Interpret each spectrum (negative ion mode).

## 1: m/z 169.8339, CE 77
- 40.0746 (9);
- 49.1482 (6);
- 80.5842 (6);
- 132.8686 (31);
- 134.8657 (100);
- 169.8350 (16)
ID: Likely inorganic or metal-containing ion. A better scan would help confirm this. Estimated probability 0.78. Retention time: 18.4 min.

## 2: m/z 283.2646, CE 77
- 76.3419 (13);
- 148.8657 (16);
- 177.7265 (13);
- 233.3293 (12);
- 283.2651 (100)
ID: Composition C18H35O2-; not identified further. A better scan would help confirm this. Retention time: 18.4 min.

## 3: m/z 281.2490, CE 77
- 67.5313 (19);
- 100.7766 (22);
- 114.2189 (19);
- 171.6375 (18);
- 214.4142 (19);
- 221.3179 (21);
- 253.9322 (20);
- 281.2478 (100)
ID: Best ion formula, uncertain: C18H33O2-. A better scan would help confirm this. Some main peaks are unassigned, so the spectrum may be mixed. Retention time: 18.4 min.

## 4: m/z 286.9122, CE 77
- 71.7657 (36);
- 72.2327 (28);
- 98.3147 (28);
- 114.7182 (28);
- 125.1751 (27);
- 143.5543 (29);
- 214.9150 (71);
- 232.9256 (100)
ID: Likely inorganic or metal-containing ion. A better scan would help confirm this. Estimated probability 0.78. Retention time: 18.4 min.

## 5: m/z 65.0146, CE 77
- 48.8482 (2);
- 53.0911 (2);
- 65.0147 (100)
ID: Composition C3HN2-; not identified further. A better scan would help confirm this. Retention time: 18.4 min.

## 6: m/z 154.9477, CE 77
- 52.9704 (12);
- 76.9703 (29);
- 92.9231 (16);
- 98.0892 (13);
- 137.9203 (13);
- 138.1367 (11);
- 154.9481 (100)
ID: Best ion formula, uncertain: C2H3O4S2-. A better scan would help confirm this. The spectrum may be mixed. Retention time: 18.4 min.

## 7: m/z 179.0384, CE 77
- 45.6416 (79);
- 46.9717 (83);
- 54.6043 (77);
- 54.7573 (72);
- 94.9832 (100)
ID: Best ion formula, uncertain: C6H11O4S-. A better scan would help confirm this. Some main peaks are unassigned, so the spectrum may be mixed. Retention time: 18.4 min.

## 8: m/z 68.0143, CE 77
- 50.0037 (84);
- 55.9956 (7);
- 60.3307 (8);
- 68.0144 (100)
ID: Ion C3H2NO-, likely [M-H]- of C3H3NO; structure open. A better scan would help confirm this. Estimated probability 0.85. Retention time: 18.4 min.
Annotated peaks: 50.0037 = C3N- (H2O lost) | 68.0144 = C3H2NO- precursor

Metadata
Species: Escherichia coli
Mass spectrometer: Thermo Orbitrap Exploris 240
Preparation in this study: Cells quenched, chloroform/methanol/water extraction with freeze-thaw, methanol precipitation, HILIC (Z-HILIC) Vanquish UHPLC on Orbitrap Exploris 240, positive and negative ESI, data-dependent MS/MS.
Run details: time: 4 h; dose: 4x MIC; strain: clinical isolate; material: bacterial cell pellet
Study: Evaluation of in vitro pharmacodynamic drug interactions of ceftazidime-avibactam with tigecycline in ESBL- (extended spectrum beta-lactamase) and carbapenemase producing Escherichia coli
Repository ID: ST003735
